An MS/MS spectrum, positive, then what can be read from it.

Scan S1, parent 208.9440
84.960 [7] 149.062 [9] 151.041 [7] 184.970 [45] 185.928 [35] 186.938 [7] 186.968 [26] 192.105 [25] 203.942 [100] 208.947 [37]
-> Likely inorganic or metal-containing ion. RT = 8.6 min

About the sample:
Sample origin: Mus musculus
Acquired on: Q-Exactive
Preparation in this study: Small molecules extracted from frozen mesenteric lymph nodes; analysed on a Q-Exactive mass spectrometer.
Run details: genotype: LDLR knockout; medium: high-fat diet; latitude and longitude as deposited: 32.84 N, 117.26 W; time: 4 weeks; material: mesenteric lymph node; treatment: IHH exposure in chamber
Project: Mouse Mesenteric Lymph Node Metabolites
Keywords: Mouse, Lymph Node
